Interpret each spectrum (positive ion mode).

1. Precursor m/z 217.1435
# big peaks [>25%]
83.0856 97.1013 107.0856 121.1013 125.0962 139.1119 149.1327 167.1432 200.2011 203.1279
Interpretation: Likely formula C11H20O4 ([M+H]+, ion C11H21O4+). Estimated probability 0.91. Retention time: 20.2 min.
Peaks: 203.1279: C10H19O4+ (loss of CH2); 139.1119: C9H15O+ (loss of C2H6O3); 125.0962: C8H13O+ (loss of C3H8O3); 121.1013: C9H13+ (loss of C2H8O4); 107.0856: C8H11+; 97.1013: C7H13+; 83.0856: C6H11+

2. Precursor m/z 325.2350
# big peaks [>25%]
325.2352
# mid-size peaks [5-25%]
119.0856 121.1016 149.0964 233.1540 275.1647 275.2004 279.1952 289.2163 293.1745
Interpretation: Composition C17H34NaO4+; not identified further. This ion alone may not settle the call. Retention time: 20.2 min.

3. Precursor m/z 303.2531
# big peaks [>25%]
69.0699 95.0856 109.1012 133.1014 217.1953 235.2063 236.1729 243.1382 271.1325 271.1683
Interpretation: Likely formula C17H34O4 ([M+H]+, ion C17H35O4+). Likely class: Fatty Acyls. Estimated probability 1.00. Retention time: 20.3 min.
Peaks: 235.2063: C16H27O+ (loss of CH8O3); 217.1953: C16H25+ (loss of CH10O4); 133.1014: C10H13+; 109.1012: C8H13+; 95.0856: C7H11+; 69.0699: C5H9+

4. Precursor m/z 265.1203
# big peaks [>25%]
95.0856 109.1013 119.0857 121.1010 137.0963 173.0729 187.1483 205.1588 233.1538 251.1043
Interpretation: Composition C13H22KO3+; not identified further. This ion alone may not settle the call. Estimated probability 0.94. Retention time: 20.3 min.
Peaks: 251.1043: C12H20KO3+ (loss of CH2); 173.0729: C10H14K+ (loss of C3H8O3); 137.0963: C9H13O+; 121.1010: C9H13+; 119.0857: C9H11+; 109.1013: C8H13+; 95.0856: C7H11+

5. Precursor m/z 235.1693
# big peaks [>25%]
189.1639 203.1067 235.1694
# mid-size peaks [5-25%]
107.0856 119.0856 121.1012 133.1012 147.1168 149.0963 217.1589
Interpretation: Composition C15H23O2+; not identified further. Estimated probability 1.00. Retention time: 20.3 min.
Peaks: 235.1694: C15H23O2+ (precursor); 217.1589: C15H21O+ (loss of H2O); 189.1639: C14H21+ (loss of CH2O2); 149.0963: C10H13O+ (loss of C5H10O); 147.1168: C11H15+ (loss of C4H8O2); 133.1012: C10H13+; 121.1012: C9H13+; 119.0856: C9H11+; 107.0856: C8H11+

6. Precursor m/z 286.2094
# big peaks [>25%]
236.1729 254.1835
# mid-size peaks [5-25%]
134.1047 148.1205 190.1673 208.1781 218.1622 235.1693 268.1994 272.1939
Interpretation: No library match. Formula: undetermined. Neutral losses: H2O to 268.1994, CH4O to 254.1835. Retention time: 20.3 min.

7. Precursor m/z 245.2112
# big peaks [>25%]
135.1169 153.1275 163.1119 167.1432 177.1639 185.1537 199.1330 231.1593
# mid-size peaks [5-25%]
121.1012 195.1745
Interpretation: Likely formula C14H28O3 ([M+H]+, ion C14H29O3+). Some main peaks are unassigned, so the spectrum may be mixed. Retention time: 20.4 min.

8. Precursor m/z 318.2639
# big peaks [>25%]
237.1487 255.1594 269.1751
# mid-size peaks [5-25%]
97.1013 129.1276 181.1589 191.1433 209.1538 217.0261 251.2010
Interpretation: Ion formula probably C17H36NO4+. This ion alone may not settle the call. Some main peaks are unassigned, so the spectrum may be mixed. Retention time: 20.4 min.

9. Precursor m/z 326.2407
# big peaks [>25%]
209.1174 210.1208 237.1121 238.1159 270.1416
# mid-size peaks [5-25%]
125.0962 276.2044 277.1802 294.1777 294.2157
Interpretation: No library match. Formula: undetermined. Neutral losses: CH4O to 294.2157. Small ions: 125.0962 C8H13O+. Retention time: 20.4 min.

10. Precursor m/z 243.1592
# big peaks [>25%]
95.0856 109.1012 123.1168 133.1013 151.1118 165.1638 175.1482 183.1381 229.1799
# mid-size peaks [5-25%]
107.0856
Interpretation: Likely formula C13H22O4 ([M+H]+, ion C13H23O4+). Estimated probability 0.86. Retention time: 20.5 min.
Peaks: 183.1381: C11H19O2+ (loss of C2H4O2); 165.1638: C12H21+ (loss of CH2O4); 151.1118: C10H15O+ (loss of C3H8O3); 133.1013: C10H13+; 123.1168: C9H15+; 109.1012: C8H13+; 107.0856: C8H11+; 95.0856: C7H11+

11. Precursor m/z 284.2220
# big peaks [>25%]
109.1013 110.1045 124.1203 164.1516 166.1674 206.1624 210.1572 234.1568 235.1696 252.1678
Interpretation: Likely formula C16H26O3 ([M+NH4]+, ion C16H30NO3+). Some main peaks are unassigned, so the spectrum may be mixed. Retention time: 20.5 min.

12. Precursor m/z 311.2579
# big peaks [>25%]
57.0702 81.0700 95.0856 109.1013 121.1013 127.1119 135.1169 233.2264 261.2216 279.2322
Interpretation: Tentatively the lipid FA 18:2;O methyl ester (C19H34O3, [M+H]+). Estimated probability 0.54. Retention time: 20.5 min.
Peaks: 279.2322: C18H31O2+ (loss of CH4O); 261.2216: C18H29O+ (loss of CH6O2); 233.2264: C17H29+ (loss of C2H6O3); 135.1169: C10H15+; 127.1119: C8H15O+; 121.1013: C9H13+; 109.1013: C8H13+; 95.0856: C7H11+; 81.0700: C6H9+; 57.0702: C4H9+

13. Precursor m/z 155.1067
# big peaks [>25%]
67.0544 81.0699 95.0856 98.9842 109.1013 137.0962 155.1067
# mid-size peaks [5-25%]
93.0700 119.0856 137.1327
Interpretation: Likely formula C9H14O2 ([M+H]+, ion C9H15O2+). Estimated probability 0.83. Retention time: 20.6 min.
Peaks: 155.1067: C9H15O2+ (precursor); 137.0962: C9H13O+ (loss of H2O); 119.0856: C9H11+ (loss of 2 H2O); 109.1013: C8H13+ (loss of CH2O2); 95.0856: C7H11+ (loss of C2H4O2); 93.0700: C7H9+ (loss of C2H6O2); 81.0699: C6H9+ (loss of C3H6O2); 67.0544: C5H7+ (loss of C4H8O2)

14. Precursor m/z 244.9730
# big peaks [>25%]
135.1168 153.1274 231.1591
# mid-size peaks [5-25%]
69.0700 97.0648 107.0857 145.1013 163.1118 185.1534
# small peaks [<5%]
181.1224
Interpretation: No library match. Formula: undetermined. Retention time: 20.6 min.

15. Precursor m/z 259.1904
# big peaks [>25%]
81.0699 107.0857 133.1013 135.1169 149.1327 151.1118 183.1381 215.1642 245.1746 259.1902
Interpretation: Composition C14H27O4+; not identified further. Estimated probability 0.93. Retention time: 20.7 min.
Peaks: 259.1902: C14H27O4+ (precursor); 245.1746: C13H25O4+ (loss of CH2); 215.1642: C12H23O3+ (loss of C2H4O); 183.1381: C11H19O2+ (loss of C3H8O2); 149.1327: C11H17+; 135.1169: C10H15+; 133.1013: C10H13+; 107.0857: C8H11+; 81.0699: C6H9+

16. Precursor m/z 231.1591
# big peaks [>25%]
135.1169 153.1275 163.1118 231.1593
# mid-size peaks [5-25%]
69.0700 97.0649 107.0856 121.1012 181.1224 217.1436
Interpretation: Tentatively 11-methoxy-11-oxoundecanoic acid, COC(=O)CCCCCCCCCC(=O)O or a related isomer (C12H22O4, [M+H]+). Estimated probability 0.51. Retention time: 20.7 min.
Peaks: 231.1593: C12H23O4+ (precursor); 217.1436: C11H21O4+ (loss of CH2); 181.1224: C11H17O2+ (loss of CH6O2); 163.1118: C11H15O+ (loss of CH8O3); 153.1275: C10H17O+ (loss of C2H6O3); 135.1169: C10H15+ (loss of C2H8O4); 121.1012: C9H13+; 107.0856: C8H11+; 97.0649: C6H9O+; 69.0700: C5H9+
Possible structures for C12H22O4 [M+H]+ (probability): 0.15 11-methoxy-11-oxoundecanoic acid, COC(=O)CCCCCCCCCC(=O)O; 0.13 Dodecanedioic acid, O=C(O)CCCCCCCCCCC(=O)O; 0.72 none of these

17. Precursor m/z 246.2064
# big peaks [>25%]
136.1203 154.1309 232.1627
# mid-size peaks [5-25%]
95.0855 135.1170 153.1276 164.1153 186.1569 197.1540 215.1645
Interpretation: Likely formula C13H24O3 ([M+NH4]+, ion C13H28NO3+). Some main peaks are unassigned, so the spectrum may be mixed. Retention time: 20.8 min.

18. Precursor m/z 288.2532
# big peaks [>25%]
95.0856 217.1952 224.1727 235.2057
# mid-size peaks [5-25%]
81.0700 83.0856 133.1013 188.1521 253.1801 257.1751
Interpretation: Likely formula C16H30O3 ([M+NH4]+, ion C16H34NO3+). Estimated probability 0.96. Retention time: 20.9 min.
Peaks: 235.2057: C16H27O+ (loss of 2 H2O + NH3); 217.1952: C16H25+ (loss of H9NO3); 133.1013: C10H13+; 95.0856: C7H11+; 83.0856: C6H11+; 81.0700: C6H9+

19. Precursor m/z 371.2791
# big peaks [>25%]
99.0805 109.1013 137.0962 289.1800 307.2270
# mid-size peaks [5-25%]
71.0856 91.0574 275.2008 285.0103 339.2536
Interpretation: Likely formula C21H38O5 ([M+H]+, ion C21H39O5+). Likely class: Fatty Acyls. Estimated probability 0.88. Retention time: 21.0 min.
Peaks: 339.2536: C20H35O4+ (loss of CH4O); 307.2270: C19H31O3+ (loss of C2H8O2); 275.2008: C18H27O2+ (loss of C3H12O3); 137.0962: C9H13O+; 109.1013: C8H13+; 99.0805: C6H11O+; 71.0856: C5H11+

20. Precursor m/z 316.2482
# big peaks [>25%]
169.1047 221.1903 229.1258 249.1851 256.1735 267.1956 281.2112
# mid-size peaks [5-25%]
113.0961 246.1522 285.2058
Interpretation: Likely formula C17H30O4 ([M+NH4]+, ion C17H34NO4+). Estimated probability 0.95. Retention time: 21.0 min.
Peaks: 285.2058: C16H29O4+ (loss of CH5N); 281.2112: C17H29O3+ (loss of H2O + NH3); 267.1956: C16H27O3+ (loss of CH7NO); 249.1851: C16H25O2+ (loss of CH9NO2); 221.1903: C15H25O+ (loss of C2H9NO3); 113.0961: C7H13O+

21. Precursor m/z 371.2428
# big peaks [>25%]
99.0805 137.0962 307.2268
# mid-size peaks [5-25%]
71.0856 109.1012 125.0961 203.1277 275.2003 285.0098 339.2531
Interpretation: Likely formula C20H34O6 ([M+H]+, ion C20H35O6+). Estimated probability 0.86. Retention time: 21.0 min.
Peaks: 307.2268: C19H31O3+ (loss of CH2O2 + H2O); 275.2003: C18H27O2+ (loss of C2H8O4); 203.1277: C10H19O4+; 137.0962: C9H13O+; 125.0961: C8H13O+; 109.1012: C8H13+; 99.0805: C6H11O+; 71.0856: C5H11+

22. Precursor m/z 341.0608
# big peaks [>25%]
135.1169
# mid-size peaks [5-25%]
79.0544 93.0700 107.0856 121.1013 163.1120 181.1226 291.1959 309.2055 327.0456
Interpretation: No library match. Candidate ion formulas, none certain: C13H18BrN4O2+ 0.33. Small ions: 135.1169 C10H15+, 121.1013 C9H13+, 107.0856 C8H11+, 93.0700 C7H9+, 79.0544 C6H7+. Retention time: 21.0 min.

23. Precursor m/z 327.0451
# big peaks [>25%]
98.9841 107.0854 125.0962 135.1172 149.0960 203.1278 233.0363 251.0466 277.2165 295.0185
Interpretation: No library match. Formula: undetermined. Neutral losses: CH4O to 295.0185. Small ions: 125.0962 C8H13O+, 107.0854 C8H11+. Retention time: 21.1 min.

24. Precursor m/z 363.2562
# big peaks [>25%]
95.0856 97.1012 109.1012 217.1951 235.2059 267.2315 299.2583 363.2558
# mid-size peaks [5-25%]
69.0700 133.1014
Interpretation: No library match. Candidate ion formulas, none certain: C19H39O4S+ 0.42. Small ions: 133.1014 C10H13+, 109.1012 C8H13+, 97.1012 C7H13+, 95.0856 C7H11+, 69.0700 C5H9+. Retention time: 21.2 min.

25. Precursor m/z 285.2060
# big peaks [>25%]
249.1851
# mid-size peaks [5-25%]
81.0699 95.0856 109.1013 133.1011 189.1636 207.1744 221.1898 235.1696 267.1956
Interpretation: Composition C16H29O4+; not identified further. A better scan would help confirm this. Estimated probability 0.98. Retention time: 21.2 min.
Peaks: 267.1956: C16H27O3+ (loss of H2O); 249.1851: C16H25O2+ (loss of 2 H2O); 235.1696: C15H23O2+ (loss of CH6O2); 221.1898: C15H25O+ (loss of CH2O2 + H2O); 207.1744: C14H23O+ (loss of C2H6O3); 189.1636: C14H21+ (loss of C2H8O4); 133.1011: C10H13+; 109.1013: C8H13+; 95.0856: C7H11+; 81.0699: C6H9+

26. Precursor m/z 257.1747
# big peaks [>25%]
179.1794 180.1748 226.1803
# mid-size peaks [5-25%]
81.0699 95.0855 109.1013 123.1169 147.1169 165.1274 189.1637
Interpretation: Likely formula C14H24O4 ([M+H]+, ion C14H25O4+). Estimated probability 0.83. Retention time: 21.2 min.
Peaks: 179.1794: C13H23+ (loss of CH2O4); 165.1274: C11H17O+ (loss of C3H8O3); 147.1169: C11H15+; 123.1169: C9H15+; 109.1013: C8H13+; 95.0855: C7H11+; 81.0699: C6H9+

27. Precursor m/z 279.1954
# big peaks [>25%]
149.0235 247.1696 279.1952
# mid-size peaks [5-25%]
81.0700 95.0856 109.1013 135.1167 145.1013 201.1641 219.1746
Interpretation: Composition C17H27O3+; not identified further. Retention time: 21.3 min.

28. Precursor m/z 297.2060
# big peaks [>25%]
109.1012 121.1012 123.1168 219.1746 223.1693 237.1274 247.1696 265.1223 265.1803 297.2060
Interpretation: Composition C17H29O4+; not identified further. Estimated probability 0.92. Retention time: 21.3 min.
Peaks: 297.2060: C17H29O4+ (precursor); 265.1803: C16H25O3+ (loss of CH4O); 247.1696: C16H23O2+ (loss of CH6O2); 223.1693: C14H23O2+ (loss of C3H6O2); 219.1746: C15H23O+ (loss of C2H6O3); 123.1168: C9H15+; 121.1012: C9H13+; 109.1012: C8H13+

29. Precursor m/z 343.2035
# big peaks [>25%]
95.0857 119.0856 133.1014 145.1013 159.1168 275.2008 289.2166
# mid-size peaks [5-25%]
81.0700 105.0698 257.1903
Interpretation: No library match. Formula: undetermined. Small ions: 159.1168 C12H15+, 145.1013 C11H13+, 133.1014 C10H13+, 119.0856 C9H11+, 105.0698 C8H9+, 95.0857 C7H11+, 81.0700 C6H9+. Retention time: 21.4 min.

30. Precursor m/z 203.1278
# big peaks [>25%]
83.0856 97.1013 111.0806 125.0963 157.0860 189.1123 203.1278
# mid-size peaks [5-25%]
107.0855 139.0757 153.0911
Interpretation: [M+H]+ of C10H18O4; probably Sebacic acid, O=C(O)CCCCCCCCC(=O)O or a near isomer. Estimated probability 0.71. Retention time: 21.5 min.
Peaks: 203.1278: C10H19O4+ (precursor); 189.1123: C9H17O4+ (loss of CH2); 157.0860: C8H13O3+ (loss of C2H6O); 153.0911: C9H13O2+ (loss of CH6O2); 139.0757: C8H11O2+ (loss of C2H8O2); 125.0963: C8H13O+ (loss of C2H6O3); 111.0806: C7H11O+ (loss of C3H8O3); 107.0855: C8H11+ (loss of C2H8O4); 97.1013: C7H13+; 83.0856: C6H11+
Possible structures for C10H18O4 [M+H]+ (probability): 0.18 Sebacic acid, O=C(O)CCCCCCCCC(=O)O; 0.05 COC(=O)CCCCCCCC(=O)O; 0.77 none of these

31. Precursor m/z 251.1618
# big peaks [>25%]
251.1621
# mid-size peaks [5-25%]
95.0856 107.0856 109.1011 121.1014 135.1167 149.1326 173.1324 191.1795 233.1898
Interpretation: Ion formula probably C13H24NaO3+. Estimated probability 0.67. Retention time: 21.5 min.
Peaks: 251.1621: C13H24NaO3+ (precursor); 173.1324: C13H17+ (loss of H7NaO3); 149.1326: C11H17+; 135.1167: C10H15+; 121.1014: C9H13+; 109.1011: C8H13+; 107.0856: C8H11+; 95.0856: C7H11+

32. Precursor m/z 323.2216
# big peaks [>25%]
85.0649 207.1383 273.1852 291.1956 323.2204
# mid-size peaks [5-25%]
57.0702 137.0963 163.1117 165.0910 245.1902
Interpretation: Tentatively the lipid FA 18:4;O2 methyl ester (C19H30O4, [M+H]+). Estimated probability 0.57. Retention time: 21.5 min.
Peaks: 323.2204: C19H31O4+ (precursor); 291.1956: C18H27O3+ (loss of CH4O); 273.1852: C18H25O2+ (loss of CH6O2); 245.1902: C17H25O+ (loss of C2H6O3); 207.1383: C13H19O2+; 165.0910: C10H13O2+; 163.1117: C11H15O+; 137.0963: C9H13O+; 85.0649: C5H9O+; 57.0702: C4H9+

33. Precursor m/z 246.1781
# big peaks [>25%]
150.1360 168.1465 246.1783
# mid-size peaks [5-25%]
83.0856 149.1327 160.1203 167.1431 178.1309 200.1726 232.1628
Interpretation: Ion formula probably C13H25O4+. What was isolated is the M+1 isotope of that ion. Retention time: 21.6 min.

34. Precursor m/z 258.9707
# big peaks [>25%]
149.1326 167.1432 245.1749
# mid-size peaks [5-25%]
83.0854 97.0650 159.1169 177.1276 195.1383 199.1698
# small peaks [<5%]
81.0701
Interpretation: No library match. Formula: undetermined. Retention time: 21.7 min.

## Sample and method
Source given for the study: environmental samples
Material: algae extract 45% in marine DOM
Extract: PPL solid-phase extraction
Method: laboratory 24
Title: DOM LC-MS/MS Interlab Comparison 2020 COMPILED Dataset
